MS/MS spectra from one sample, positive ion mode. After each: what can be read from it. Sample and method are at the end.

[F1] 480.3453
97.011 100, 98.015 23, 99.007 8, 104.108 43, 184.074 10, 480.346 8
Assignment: Ion formula probably C24H51NO6P+. Much of the strong signal is not assigned to this ion. The spectrum may be mixed. Eluted at 167 s.

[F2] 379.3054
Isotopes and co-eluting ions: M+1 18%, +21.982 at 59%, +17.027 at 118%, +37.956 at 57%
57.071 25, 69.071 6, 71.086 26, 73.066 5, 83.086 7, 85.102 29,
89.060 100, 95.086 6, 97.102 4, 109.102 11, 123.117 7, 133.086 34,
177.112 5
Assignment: Tentatively 2-[2-[2-[2-(2-decoxyethoxy)ethoxy]ethoxy]ethoxy]ethanol, CCCCCCCCCCOCCOCCOCCOCCOCCO or a related isomer (C20H42O6, [M+H]+). Likely class: Organooxygen compounds. (p = 0.61). Eluted at 143 s.
Fragment ions: 177.112 C8H17O4+; 133.086 C6H13O3+; 123.117 C9H15+; 109.102 C8H13+; 97.102 C7H13+; 95.086 C7H11+; 89.060 C4H9O2+; 85.102 C6H13+; 83.086 C6H11+; 73.066 C4H9O+; 71.086 C5H11+; 69.071 C5H9+; 57.071 C4H9+
Ranked candidates for C20H42O6 [M+H]+: 61% 2-[2-[2-[2-(2-decoxyethoxy)ethoxy]ethoxy]ethoxy]ethanol, CCCCCCCCCCOCCOCCOCCOCCOCCO; 3% CCCCCCC(C)CCOCCOCCOCCOCCOCCO; 36% not listed

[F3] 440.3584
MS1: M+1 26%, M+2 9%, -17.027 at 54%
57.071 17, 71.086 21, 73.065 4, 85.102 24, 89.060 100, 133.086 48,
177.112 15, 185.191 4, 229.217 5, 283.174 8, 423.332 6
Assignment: Tentatively CCCCCCCCCCOCCOCCOCCOCCOCCOCCO or a related isomer (C22H46O7, [M+NH4]+). Likely class: Organooxygen compounds. (p = 0.64). Eluted at 142 s.
Fragment ions: 229.217 C14H29O2+; 185.191 C12H25O+; 177.112 C8H17O4+; 133.086 C6H13O3+; 89.060 C4H9O2+; 85.102 C6H13+; 73.065 C4H9O+; 71.086 C5H11+; 57.071 C4H9+
Ranked candidates for C22H46O7 [M+NH4]+: 64% CCCCCCCCCCOCCOCCOCCOCCOCCOCCO; 6% CC(C)CCCCCCCOCCOCCOCCOCCOCCOCCO; 30% not listed

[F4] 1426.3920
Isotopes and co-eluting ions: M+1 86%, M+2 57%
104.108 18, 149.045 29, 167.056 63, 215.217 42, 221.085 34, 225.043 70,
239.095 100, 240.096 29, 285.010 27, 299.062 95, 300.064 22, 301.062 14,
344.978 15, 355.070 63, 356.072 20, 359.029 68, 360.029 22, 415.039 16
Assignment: Small ions: 149.045 C5H9O5+, 104.108 C5H14NO+. Possible markers: 104.108 (choline). No formula scored well. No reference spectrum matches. Eluted at 154 s.

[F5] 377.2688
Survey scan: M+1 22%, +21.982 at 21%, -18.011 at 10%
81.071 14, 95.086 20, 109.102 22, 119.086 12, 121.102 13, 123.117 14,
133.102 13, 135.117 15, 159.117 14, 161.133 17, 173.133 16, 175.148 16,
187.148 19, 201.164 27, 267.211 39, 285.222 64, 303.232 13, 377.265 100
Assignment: Small ions: 173.133 C13H17+, 161.133 C12H17+, 135.117 C10H15+, 133.102 C10H13+, 123.117 C9H15+, 121.102 C9H13+, 119.086 C9H11+, 109.102 C8H13+, 95.086 C7H11+, 81.071 C6H9+. No formula scored well. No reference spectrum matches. Eluted at 166 s.

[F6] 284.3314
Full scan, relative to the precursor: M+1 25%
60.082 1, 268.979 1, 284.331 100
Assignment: Likely cetrimonium, CCCCCCCCCCCCCCCC[N+](C)(C)C or a close isomer (C19H42N, [M]+). Likely class: Organonitrogen compounds. (p = 0.86). Eluted at 156 s.
Fragment ions: 284.331 C19H42N+ (precursor); 60.082 C3H10N+
Ranked candidates for C19H42N [M]+: 86% cetrimonium, CCCCCCCCCCCCCCCC[N+](C)(C)C; 5% trimethyl(4,8,12-trimethyltridecyl)azanium, CC(C)CCCC(C)CCCC(C)CCC[N+](C)(C)C; 9% not listed

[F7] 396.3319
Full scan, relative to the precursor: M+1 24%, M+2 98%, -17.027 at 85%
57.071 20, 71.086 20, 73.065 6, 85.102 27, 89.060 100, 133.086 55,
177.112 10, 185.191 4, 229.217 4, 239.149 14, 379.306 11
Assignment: Tentatively 2-[2-[2-[2-(2-decoxyethoxy)ethoxy]ethoxy]ethoxy]ethanol, CCCCCCCCCCOCCOCCOCCOCCOCCO or a related isomer (C20H42O6, [M+NH4]+). (p = 0.52). Eluted at 143 s.
Fragment ions: 185.191 C12H25O+; 177.112 C8H17O4+; 133.086 C6H13O3+; 89.060 C4H9O2+; 85.102 C6H13+; 73.065 C4H9O+; 71.086 C5H11+; 57.071 C4H9+
Ranked candidates for C20H42O6 [M+NH4]+: 52% 2-[2-[2-[2-(2-decoxyethoxy)ethoxy]ethoxy]ethoxy]ethanol, CCCCCCCCCCOCCOCCOCCOCCOCCO; 6% CCCCC(C)CCCCOCCOCCOCCOCCOCCO; 5% CCCCCCC(C)CCOCCOCCOCCOCCOCCO; 4% CC(C)CCCCCCCOCCOCCOCCOCCOCCO; 4% CCCCCC(C)CCCOCCOCCOCCOCCOCCO; 29% not listed

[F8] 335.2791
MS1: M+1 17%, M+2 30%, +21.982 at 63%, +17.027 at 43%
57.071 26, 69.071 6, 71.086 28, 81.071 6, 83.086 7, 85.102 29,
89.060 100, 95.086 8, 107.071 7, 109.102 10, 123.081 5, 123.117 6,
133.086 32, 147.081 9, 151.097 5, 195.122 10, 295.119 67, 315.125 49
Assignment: Tentatively 2-[2-[2-(2-decoxyethoxy)ethoxy]ethoxy]ethanol, CCCCCCCCCCOCCOCCOCCOCCO or a related isomer (C18H38O5, [M+H]+). Likely class: Organooxygen compounds. (p = 0.50). Eluted at 147 s.
Fragment ions: 151.097 C6H15O4+; 123.117 C9H15+; 123.081 C8H11O+; 109.102 C8H13+; 107.071 C4H11O3+; 95.086 C7H11+; 85.102 C6H13+; 83.086 C6H11+; 81.071 C6H9+; 71.086 C5H11+; 69.071 C5H9+; 57.071 C4H9+
Ranked candidates for C18H38O5 [M+H]+: 40% 2-[2-[2-(2-decoxyethoxy)ethoxy]ethoxy]ethanol, CCCCCCCCCCOCCOCCOCCOCCO; 4% 2-[2-[2-[2-(3-methylnonoxy)ethoxy]ethoxy]ethoxy]ethanol, CCCCCCC(C)CCOCCOCCOCCOCCO; 3% 2-[2-[2-(2-decan-2-yloxyethoxy)ethoxy]ethoxy]ethanol, CCCCCCCCC(C)OCCOCCOCCOCCO; 53% not listed

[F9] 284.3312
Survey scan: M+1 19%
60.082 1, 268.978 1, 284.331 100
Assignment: Likely cetrimonium, CCCCCCCCCCCCCCCC[N+](C)(C)C or a close isomer (C19H42N, [M]+). (p = 0.86). Eluted at 168 s.
Fragment ions: 284.331 C19H42N+ (precursor); 60.082 C3H10N+
Ranked candidates for C19H42N [M]+: 86% cetrimonium, CCCCCCCCCCCCCCCC[N+](C)(C)C; 5% trimethyl(4,8,12-trimethyltridecyl)azanium, CC(C)CCCC(C)CCCC(C)CCC[N+](C)(C)C; 9% not listed

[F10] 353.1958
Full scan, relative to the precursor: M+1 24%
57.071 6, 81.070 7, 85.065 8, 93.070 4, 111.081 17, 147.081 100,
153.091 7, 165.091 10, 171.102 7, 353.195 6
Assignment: Ion C19H29O6+, likely [M+H]+ of C19H28O6; structure open. (p = 0.88). Eluted at 142 s.
Fragment ions: 353.195 C19H29O6+ (precursor); 171.102 C9H15O3+; 165.091 C10H13O2+; 153.091 C9H13O2+; 147.081 C10H11O+; 111.081 C7H11O+; 93.070 C7H9+; 85.065 C5H9O+; 81.070 C6H9+; 57.071 C4H9+

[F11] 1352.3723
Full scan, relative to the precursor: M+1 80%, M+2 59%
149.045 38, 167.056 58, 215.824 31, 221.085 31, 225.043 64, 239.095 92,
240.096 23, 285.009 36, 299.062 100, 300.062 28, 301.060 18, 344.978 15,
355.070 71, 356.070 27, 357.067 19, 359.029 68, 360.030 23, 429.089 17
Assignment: Small ions: 149.045 C5H9O5+. No formula scored well. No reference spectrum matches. Eluted at 162 s.

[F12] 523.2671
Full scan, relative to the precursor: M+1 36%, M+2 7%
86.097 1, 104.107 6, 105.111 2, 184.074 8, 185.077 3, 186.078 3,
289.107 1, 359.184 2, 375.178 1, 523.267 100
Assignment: Small ions: 104.107 C5H14NO+, 86.097 C5H12N+. Possible markers: 104.107 (choline). No formula scored well. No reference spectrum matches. Eluted at 164 s.

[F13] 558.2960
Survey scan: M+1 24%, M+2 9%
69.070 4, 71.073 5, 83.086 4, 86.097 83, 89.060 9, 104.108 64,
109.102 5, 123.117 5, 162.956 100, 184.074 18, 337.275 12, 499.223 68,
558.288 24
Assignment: Probably LPC 18:2, C26H50NO7P, as [M+K]+. (p = 0.80). Eluted at 149 s.
Fragment ions: 499.223 C23H41KO7P+ (C3H9N lost); 337.275 C21H37O3+; 162.956 C2H5KO4P+; 123.117 C9H15+; 109.102 C8H13+; 104.108 C5H14NO+; 86.097 C5H12N+; 83.086 C6H11+; 69.070 C5H9+

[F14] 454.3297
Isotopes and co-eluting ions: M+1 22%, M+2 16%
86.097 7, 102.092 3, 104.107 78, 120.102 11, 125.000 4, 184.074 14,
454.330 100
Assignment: Probably LPC O-14:0, C22H48NO6P, as [M+H]+. (p = 0.78). Eluted at 157 s.
Fragment ions: 454.330 C22H49NO6P+ (precursor); 184.074 C5H15NO4P+; 125.000 C2H6O4P+; 120.102 C5H14NO2+; 104.107 C5H14NO+; 102.092 C5H12NO+; 86.097 C5H12N+

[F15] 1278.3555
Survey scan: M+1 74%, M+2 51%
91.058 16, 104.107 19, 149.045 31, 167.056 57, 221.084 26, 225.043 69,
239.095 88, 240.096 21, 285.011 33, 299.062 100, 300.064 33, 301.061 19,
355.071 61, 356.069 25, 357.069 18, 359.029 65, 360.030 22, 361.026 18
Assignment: Small ions: 149.045 C5H9O5+, 104.107 C5H14NO+. Possible markers: 104.107 (choline). No formula scored well. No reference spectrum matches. Eluted at 146 s.

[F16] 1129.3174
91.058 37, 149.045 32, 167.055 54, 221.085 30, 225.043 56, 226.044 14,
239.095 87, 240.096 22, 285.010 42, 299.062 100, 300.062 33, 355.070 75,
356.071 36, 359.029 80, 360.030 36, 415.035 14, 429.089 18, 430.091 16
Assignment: Small ions: 149.045 C5H9O5+. No formula scored well. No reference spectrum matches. Eluted at 145 s.

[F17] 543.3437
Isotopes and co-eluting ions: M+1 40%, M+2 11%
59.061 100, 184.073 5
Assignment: Small ions: 59.061 C2H7N2+. Tentative formulas, best first: C31H47N2O6+ (score 0.75, explains 67%). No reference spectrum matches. Eluted at 173 s.

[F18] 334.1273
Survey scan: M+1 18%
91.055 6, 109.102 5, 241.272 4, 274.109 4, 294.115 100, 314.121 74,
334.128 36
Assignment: Mass differences fit HF to 314.121. Small ions: 109.102 C8H13+, 91.055 C7H7+. No formula scored well. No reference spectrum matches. Eluted at 146 s.

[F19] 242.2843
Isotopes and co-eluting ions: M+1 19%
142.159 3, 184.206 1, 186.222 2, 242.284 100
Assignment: Tentatively Tetrabutylammonium, CCCC[N+](CCCC)(CCCC)CCCC (C16H36N, [M]+). Likely class: Organonitrogen compounds. (p = 0.54). Eluted at 149 s.
Fragment ions: 242.284 C16H36N+ (precursor); 186.222 C12H28N+ (C4H8 lost); 184.206 C12H26N+ (C4H10 lost); 142.159 C9H20N+
Ranked candidates for C16H36N [M]+: 54% Tetrabutylammonium, CCCC[N+](CCCC)(CCCC)CCCC; 46% not listed

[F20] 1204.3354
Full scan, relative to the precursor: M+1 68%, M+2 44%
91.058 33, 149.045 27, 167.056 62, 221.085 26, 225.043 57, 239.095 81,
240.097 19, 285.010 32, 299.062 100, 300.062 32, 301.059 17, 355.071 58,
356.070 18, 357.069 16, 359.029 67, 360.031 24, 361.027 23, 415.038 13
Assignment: Small ions: 149.045 C5H9O5+. No formula scored well. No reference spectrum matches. Eluted at 163 s.

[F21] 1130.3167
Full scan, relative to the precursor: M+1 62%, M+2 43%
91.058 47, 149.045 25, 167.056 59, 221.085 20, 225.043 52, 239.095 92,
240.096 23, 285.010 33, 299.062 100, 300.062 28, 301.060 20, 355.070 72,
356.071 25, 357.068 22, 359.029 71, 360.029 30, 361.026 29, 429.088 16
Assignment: Likely siloxane background ion. (p = 0.95). Eluted at 157 s.

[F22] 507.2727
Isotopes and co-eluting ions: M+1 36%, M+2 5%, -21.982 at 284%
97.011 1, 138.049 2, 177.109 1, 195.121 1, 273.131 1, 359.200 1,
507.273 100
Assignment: The ion is C29H40NaO6+. Another ion of the same compound would help confirm this. Eluted at 170 s.

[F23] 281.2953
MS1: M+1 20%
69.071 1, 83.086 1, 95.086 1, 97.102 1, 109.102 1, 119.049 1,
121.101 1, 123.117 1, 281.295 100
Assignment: Ion formula probably C18H37N2+. (p = 0.72). Eluted at 149 s.
Fragment ions: 281.295 C18H37N2+ (precursor); 123.117 C9H15+; 121.101 C9H13+; 109.102 C8H13+; 97.102 C7H13+; 95.086 C7H11+; 83.086 C6H11+; 69.071 C5H9+

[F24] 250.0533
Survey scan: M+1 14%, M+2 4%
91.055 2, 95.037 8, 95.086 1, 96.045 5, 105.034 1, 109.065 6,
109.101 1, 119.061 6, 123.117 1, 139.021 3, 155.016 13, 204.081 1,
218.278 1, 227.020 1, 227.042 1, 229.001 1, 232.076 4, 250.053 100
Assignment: Small ions: 109.065 C7H9O+, 96.045 C5H6NO+, 91.055 C7H7+. Possible markers: 91.055 (benzyl or tropylium). No formula scored well. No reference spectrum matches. Eluted at 162 s.

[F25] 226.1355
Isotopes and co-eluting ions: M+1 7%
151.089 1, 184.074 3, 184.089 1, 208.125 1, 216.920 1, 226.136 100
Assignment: Mass differences fit H2O to 208.125, C3H6 to 184.089. No formula scored well. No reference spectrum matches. Eluted at 147 s.

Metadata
Species: Danio rerio
Acquired on: Thermo Q Exactive HF-X Orbitrap
Preparation in this study: Whole zebrafish (4 weeks) homogenized in MTBE/methanol/water; upper phase dried, reconstituted in IPA. Reversed-phase C18 UPLC, Q Exactive, positive/negative switching, data-dependent MS/MS; LipidSearch.
Genotype: wild type
Time: 4 weeks
Material: muscle
Method: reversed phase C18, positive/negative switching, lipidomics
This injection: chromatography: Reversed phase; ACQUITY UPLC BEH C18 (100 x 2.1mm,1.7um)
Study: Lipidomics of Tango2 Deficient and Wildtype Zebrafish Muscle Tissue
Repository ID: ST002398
